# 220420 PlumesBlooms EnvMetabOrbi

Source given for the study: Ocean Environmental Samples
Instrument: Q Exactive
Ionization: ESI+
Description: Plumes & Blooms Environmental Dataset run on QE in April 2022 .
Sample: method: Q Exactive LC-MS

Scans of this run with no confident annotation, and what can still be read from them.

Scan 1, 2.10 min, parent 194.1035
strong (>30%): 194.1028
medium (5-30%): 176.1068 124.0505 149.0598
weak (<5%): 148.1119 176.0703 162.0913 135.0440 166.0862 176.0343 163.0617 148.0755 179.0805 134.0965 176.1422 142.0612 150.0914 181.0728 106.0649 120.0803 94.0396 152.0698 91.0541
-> Tentative composition C8H12N5O+.

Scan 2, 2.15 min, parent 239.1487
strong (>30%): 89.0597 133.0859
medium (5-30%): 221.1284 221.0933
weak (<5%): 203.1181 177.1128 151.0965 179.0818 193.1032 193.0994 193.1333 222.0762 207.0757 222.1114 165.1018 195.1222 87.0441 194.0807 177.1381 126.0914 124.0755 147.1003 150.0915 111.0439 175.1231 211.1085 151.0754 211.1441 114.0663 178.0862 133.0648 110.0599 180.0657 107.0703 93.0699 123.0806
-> Likely pentaethylene glycol, OCCOCCOCCOCCOCCO (C10H22O6, [M+H]+). Class: Organooxygen compounds. Estimated probability 0.78.
Assigned peaks: m/z 89.0597 C4H9O2+; m/z 133.0859 C6H13O3+
Structure candidates for C10H22O6 [M+H]+, most likely first: pentaethylene glycol, OCCOCCOCCOCCOCCO (0.78); not listed (0.22)

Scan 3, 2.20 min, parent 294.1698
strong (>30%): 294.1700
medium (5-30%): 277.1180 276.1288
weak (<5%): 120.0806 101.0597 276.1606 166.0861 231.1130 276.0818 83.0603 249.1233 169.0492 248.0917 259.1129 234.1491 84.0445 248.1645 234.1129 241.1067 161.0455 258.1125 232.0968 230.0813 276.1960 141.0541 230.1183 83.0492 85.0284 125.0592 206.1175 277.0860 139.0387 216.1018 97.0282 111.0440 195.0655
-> Tentative composition C16H24NO4+.

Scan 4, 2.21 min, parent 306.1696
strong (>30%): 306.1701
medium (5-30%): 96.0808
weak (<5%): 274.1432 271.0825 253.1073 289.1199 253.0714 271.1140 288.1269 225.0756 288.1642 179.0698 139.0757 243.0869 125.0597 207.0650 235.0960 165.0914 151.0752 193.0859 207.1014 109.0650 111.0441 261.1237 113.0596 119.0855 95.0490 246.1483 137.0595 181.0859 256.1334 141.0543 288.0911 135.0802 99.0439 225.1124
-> C17H24NO4+; most likely C17H23NO4 as [M+H]+. No structure assigned. Estimated probability 0.87.
Assigned peaks: m/z 95.0490 C6H7O+; m/z 96.0808 C6H10N+; m/z 99.0439 C5H7O2+; m/z 109.0650 C7H9O+; m/z 111.0441 C6H7O2+; m/z 113.0596 C6H9O2+; m/z 119.0855 C9H11+; m/z 125.0597 C7H9O2+; m/z 135.0802 C9H11O+; m/z 137.0595 C8H9O2+; m/z 139.0757 C8H11O2+; m/z 141.0543 C7H9O3+; m/z 151.0752 C9H11O2+; m/z 165.0914 C10H13O2+; m/z 179.0698 C10H11O3+; m/z 181.0859 C10H13O3+; m/z 193.0859 C11H13O3+; m/z 207.0650 C11H11O4+; m/z 207.1014 C12H15O3+; m/z 225.1124 C12H17O4+; m/z 235.0960 C13H15O4+; m/z 246.1483 C15H20NO2+; m/z 256.1334 C16H18NO2+; m/z 274.1432 C16H20NO3+; m/z 306.1701 C17H24NO4+ (precursor)
Structure candidates for C17H23NO4 [M+H]+, most likely first: COC1CC=C2CCN3CCCC4(O)COC(=O)C=C4C23C1 (0.18); not listed (0.82)

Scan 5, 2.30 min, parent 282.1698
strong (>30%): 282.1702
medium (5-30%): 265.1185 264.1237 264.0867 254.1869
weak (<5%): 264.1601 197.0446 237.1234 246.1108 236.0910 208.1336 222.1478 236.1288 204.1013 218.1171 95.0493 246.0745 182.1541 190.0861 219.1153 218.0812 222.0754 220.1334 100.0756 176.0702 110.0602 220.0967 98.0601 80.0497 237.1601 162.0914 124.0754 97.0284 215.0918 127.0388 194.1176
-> C15H24NO4+; most likely C15H23NO4 as [M+H]+. No structure assigned.

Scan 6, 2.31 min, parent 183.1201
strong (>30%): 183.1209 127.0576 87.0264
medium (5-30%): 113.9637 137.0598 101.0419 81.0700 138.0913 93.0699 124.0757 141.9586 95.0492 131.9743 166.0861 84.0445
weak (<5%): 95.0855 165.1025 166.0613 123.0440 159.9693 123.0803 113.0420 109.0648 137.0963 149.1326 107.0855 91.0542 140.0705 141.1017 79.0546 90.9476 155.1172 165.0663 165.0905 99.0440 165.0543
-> Tentative composition C11H19S+. Estimated probability 0.76.
Assigned peaks: m/z 81.0700 C6H9+; m/z 87.0264 C4H7S+; m/z 91.0542 C7H7+; m/z 93.0699 C7H9+; m/z 95.0855 C7H11+; m/z 101.0419 C5H9S+; m/z 107.0855 C8H11+; m/z 113.0420 C6H9S+; m/z 127.0576 C7H11S+; m/z 149.1326 C11H17+; m/z 183.1209 C11H19S+ (precursor)

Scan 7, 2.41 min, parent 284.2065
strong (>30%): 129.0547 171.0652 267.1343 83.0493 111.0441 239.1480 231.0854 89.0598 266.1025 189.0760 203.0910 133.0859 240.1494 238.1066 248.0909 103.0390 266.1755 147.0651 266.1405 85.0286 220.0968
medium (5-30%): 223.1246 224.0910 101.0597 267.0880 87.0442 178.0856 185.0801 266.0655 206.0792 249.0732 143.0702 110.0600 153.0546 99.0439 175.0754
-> The ion is C12H30NO6+. This scan alone may not settle the call.

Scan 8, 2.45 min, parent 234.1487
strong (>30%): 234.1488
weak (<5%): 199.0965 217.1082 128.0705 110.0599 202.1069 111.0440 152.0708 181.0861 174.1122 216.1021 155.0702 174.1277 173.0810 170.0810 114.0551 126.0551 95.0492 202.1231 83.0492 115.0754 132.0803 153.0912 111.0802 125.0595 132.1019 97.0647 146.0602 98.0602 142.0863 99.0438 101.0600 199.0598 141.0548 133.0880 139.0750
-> Tentative composition C14H20NO2+. Another ion of the same compound would help confirm this. Estimated probability 0.65.
Assigned peaks: m/z 83.0492 C5H7O+; m/z 95.0492 C6H7O+; m/z 97.0647 C6H9O+; m/z 98.0602 C5H8NO+; m/z 99.0438 C5H7O2+; m/z 101.0600 C5H9O2+; m/z 110.0599 C6H8NO+; m/z 111.0440 C6H7O2+; m/z 111.0802 C7H11O+; m/z 114.0551 C5H8NO2+; m/z 115.0754 C6H11O2+; m/z 125.0595 C7H9O2+; m/z 126.0551 C6H8NO2+; m/z 128.0705 C6H10NO2+; m/z 132.0803 C9H10N+; m/z 132.1019 C6H14NO2+; m/z 139.0750 C8H11O2+; m/z 142.0863 C7H12NO2+; m/z 146.0602 C9H8NO+; m/z 152.0708 C8H10NO2+; m/z 153.0912 C9H13O2+; m/z 174.1277 C12H16N+; m/z 202.1231 C13H16NO+; m/z 234.1488 C14H20NO2+ (precursor)

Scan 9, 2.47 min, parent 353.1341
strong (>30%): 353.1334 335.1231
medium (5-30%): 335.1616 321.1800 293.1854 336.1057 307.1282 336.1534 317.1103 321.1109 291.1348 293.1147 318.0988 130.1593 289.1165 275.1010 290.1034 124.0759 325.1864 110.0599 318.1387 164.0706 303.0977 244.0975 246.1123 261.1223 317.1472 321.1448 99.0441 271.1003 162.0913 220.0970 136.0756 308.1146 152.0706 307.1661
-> Tentative composition C16H21N2O7+.

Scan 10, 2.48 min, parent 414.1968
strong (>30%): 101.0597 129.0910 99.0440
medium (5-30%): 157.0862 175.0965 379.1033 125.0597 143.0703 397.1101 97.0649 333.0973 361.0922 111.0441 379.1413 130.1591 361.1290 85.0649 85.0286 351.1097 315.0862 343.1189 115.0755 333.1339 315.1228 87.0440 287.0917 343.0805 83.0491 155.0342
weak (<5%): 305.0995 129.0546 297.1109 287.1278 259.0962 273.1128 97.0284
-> Tentative composition C16H32NO11+. Estimated probability 0.88.
Assigned peaks: m/z 83.0491 C5H7O+; m/z 85.0286 C4H5O2+; m/z 85.0649 C5H9O+; m/z 87.0440 C4H7O2+; m/z 97.0649 C6H9O+; m/z 99.0440 C5H7O2+; m/z 101.0597 C5H9O2+; m/z 111.0441 C6H7O2+; m/z 115.0755 C6H11O2+; m/z 125.0597 C7H9O2+; m/z 129.0546 C6H9O3+; m/z 129.0910 C7H13O2+; m/z 143.0703 C7H11O3+; m/z 155.0342 C7H7O4+; m/z 157.0862 C8H13O3+; m/z 175.0965 C8H15O4+

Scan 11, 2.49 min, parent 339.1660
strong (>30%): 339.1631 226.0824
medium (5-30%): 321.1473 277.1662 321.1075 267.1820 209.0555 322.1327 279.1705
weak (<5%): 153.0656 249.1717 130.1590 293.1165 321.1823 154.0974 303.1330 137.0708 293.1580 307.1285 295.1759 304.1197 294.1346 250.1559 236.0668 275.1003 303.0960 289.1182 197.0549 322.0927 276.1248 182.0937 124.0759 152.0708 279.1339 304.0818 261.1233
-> Formula candidates: C15H23N4O5+ (score 0.51, explains 63%). The first would be C15H22N4O5 as [M+H]+. Assuming C15H23N4O5+: peaks explained: 295.1759 C14H23N4O3+, 277.1662 C14H21N4O2+, 267.1820 C13H23N4O2+, 250.1559 C13H20N3O2+, 249.1717 C13H21N4O+, 236.0668 C10H10N3O4+, 226.0824 C9H12N3O4+, 209.0555 C9H9N2O4+, 197.0549 C8H9N2O4+, 154.0974 C7H12N3O+, 153.0656 C7H9N2O2+, 137.0708 C7H9N2O+, 124.0759 C7H10NO+.

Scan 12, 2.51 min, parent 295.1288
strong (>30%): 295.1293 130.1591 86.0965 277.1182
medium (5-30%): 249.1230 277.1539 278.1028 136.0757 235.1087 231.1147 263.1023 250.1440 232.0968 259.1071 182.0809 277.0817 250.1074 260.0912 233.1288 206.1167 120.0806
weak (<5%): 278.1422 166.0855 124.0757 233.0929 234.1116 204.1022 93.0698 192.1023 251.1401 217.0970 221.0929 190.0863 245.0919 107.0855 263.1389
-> C14H19N2O5+; most likely C14H18N2O5 as [M+H]+. No structure assigned. Estimated probability 0.77.
Assigned peaks: m/z 86.0965 C5H12N+; m/z 93.0698 C7H9+; m/z 107.0855 C8H11+; m/z 120.0806 C8H10N+; m/z 124.0757 C7H10NO+; m/z 136.0757 C8H10NO+; m/z 166.0855 C9H12NO2+; m/z 182.0809 C9H12NO3+; m/z 190.0863 C11H12NO2+; m/z 192.1023 C11H14NO2+; m/z 204.1022 C12H14NO2+; m/z 206.1167 C12H16NO2+; m/z 217.0970 C12H13N2O2+; m/z 221.0929 C11H13N2O3+; m/z 232.0968 C13H14NO3+; m/z 233.0929 C12H13N2O3+; m/z 233.1288 C13H17N2O2+; m/z 234.1116 C13H16NO3+; m/z 245.0919 C13H13N2O3+; m/z 249.1230 C13H17N2O3+; m/z 250.1074 C13H16NO4+; m/z 259.1071 C14H15N2O3+; m/z 260.0912 C14H14NO4+; m/z 263.1023 C13H15N2O4+; m/z 277.1182 C14H17N2O4+; m/z 278.1028 C14H16NO5+; m/z 295.1293 C14H19N2O5+ (precursor)

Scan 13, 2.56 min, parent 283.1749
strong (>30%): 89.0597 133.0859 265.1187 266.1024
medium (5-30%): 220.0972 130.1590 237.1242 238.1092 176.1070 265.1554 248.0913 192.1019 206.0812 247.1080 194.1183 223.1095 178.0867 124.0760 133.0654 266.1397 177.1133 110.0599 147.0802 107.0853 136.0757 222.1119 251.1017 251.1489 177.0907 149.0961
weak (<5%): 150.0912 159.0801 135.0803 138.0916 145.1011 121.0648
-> Small ions: 136.0757 C8H10NO+, 133.0859 C6H13O3+, 130.1590 C8H20N+, 124.0760 C7H10NO+, 110.0599 C6H8NO+, 89.0597 C4H9O2+.

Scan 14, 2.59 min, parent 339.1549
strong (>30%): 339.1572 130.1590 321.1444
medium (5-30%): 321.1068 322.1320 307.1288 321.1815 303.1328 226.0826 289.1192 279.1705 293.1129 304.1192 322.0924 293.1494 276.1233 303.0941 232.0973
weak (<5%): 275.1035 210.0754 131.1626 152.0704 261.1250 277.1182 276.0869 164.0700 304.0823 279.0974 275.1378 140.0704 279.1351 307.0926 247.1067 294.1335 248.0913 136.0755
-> Losses from the precursor: H2O to 321.1444, CH4O to 307.1288, H2O + NH3 to 304.1192, C2H6O to 293.1129. Small ions: 152.0704 C8H10NO2+, 140.0704 C7H10NO2+, 136.0755 C8H10NO+, 130.1590 C8H20N+.

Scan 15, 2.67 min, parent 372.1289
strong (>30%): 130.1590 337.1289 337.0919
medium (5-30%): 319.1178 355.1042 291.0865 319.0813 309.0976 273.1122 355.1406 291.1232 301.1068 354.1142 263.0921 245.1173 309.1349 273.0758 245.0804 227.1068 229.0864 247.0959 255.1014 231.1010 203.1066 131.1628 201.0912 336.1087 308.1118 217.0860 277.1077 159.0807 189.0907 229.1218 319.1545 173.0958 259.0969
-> The ion is C16H22NO9+.

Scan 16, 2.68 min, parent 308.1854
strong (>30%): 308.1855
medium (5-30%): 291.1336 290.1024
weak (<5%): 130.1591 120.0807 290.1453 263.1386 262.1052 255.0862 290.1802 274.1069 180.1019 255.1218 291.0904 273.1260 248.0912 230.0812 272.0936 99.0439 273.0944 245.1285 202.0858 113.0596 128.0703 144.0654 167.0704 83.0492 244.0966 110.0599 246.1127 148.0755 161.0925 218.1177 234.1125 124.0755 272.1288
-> Tentative composition C17H26NO4+. The call may need more than this one scan.
